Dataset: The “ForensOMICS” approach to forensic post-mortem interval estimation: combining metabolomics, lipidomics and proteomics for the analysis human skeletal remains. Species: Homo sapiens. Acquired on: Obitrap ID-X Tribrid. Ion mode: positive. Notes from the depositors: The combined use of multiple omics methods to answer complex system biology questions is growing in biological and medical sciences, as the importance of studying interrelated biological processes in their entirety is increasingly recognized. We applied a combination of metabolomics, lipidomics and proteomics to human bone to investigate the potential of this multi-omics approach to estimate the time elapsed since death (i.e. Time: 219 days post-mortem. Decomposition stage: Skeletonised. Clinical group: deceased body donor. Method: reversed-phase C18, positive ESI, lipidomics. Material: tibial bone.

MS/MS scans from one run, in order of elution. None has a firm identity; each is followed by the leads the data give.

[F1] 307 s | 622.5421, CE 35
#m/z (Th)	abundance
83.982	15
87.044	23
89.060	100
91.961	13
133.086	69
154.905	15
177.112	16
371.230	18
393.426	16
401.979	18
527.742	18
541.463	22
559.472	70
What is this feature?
Low-mass fragments fit 89.060 C4H9O2+, 87.044 C4H7O2+. Possible markers: 89.060 (polyethylene glycol unit). The spectrum may be mixed.

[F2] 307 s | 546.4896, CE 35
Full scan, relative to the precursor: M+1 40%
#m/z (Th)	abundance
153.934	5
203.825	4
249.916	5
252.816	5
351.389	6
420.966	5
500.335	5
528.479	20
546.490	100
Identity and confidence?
Ion formula probably C35H64NO3+.

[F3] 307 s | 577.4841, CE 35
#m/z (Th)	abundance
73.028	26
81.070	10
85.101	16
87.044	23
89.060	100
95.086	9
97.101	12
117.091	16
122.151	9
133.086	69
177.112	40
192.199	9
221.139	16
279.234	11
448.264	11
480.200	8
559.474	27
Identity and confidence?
Ion formula probably C36H65O5+. Another ion of the same compound would help confirm this. Estimated probability 0.85. The spectrum may be mixed.
Fragment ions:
  73.028 = C3H5O2+
  81.070 = C6H9+
  85.101 = C6H13+
  87.044 = C4H7O2+
  95.086 = C7H11+
  97.101 = C7H13+
  117.091 = C6H13O2+
  559.474 = C36H63O4+

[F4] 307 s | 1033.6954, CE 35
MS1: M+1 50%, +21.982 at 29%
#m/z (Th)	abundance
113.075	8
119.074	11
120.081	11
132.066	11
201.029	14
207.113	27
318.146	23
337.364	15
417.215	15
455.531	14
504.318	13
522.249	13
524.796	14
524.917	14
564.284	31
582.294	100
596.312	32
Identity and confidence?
Low-mass fragments fit 132.066 C5H10NO3+, 120.081 C8H10N+.

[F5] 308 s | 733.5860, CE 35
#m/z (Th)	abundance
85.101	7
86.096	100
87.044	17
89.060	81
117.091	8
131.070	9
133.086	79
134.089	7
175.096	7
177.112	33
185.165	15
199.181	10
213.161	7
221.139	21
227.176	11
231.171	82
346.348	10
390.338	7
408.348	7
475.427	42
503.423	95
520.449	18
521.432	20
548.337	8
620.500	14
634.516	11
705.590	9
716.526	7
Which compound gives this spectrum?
Low-mass fragments fit 131.070 C6H11O3+, 117.091 C6H13O2+, 89.060 C4H9O2+, 87.044 C4H7O2+, 86.096 C5H12N+, 85.101 C6H13+. Possible markers: 89.060 (polyethylene glycol unit), 86.096 (leucine or isoleucine immonium). The spectrum may be mixed.

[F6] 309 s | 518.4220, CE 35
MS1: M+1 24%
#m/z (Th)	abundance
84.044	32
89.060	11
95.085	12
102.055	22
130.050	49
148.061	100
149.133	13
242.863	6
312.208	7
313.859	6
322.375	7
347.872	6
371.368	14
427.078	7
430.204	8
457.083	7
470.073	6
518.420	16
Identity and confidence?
[M+H]+ of C32H55NO4; best candidate, uncertain: CC(C)CCCC(C)C1CCC2C3CCC4CC(NC(CCC(=O)O)C(=O)O)CCC4(C)C3CCC12C. Class: Steroids and steroid derivatives. Estimated probability 0.61.
Fragment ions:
  84.044 = C4H6NO+
  95.085 = C7H11+
  102.055 = C4H8NO2+
  130.050 = C5H8NO3+
  148.061 = C5H10NO4+
  149.133 = C11H17+
  371.368 = C27H47+
  518.420 = C32H56NO4+ precursor
Candidates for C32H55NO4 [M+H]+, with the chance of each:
  CC(C)CCCC(C)C1CCC2C3CCC4CC(NC(CCC(=O)O)C(=O)O)CCC4(C)C3CCC12C (0.61)
  other (0.39)

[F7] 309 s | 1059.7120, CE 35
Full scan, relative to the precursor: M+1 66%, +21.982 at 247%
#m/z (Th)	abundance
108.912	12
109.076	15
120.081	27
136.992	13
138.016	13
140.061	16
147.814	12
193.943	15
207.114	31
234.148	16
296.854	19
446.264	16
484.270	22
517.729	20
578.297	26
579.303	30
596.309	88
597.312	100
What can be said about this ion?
Low-mass fragments fit 120.081 C8H10N+, 109.076 C6H9N2+. Possible markers: 120.081 (phenylalanine immonium).

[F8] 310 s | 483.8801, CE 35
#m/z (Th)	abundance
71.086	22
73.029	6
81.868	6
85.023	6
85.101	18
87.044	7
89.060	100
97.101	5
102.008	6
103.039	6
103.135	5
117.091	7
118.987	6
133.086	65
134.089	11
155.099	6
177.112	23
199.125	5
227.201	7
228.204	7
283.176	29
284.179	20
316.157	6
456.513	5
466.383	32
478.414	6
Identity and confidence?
Low-mass fragments fit 117.091 C6H13O2+, 103.039 C4H7O3+, 97.101 C7H13+, 89.060 C4H9O2+, 87.044 C4H7O2+, 85.101 C6H13+, 73.029 C3H5O2+, 71.086 C5H11+. Possible markers: 89.060 (polyethylene glycol unit). The spectrum may be mixed.
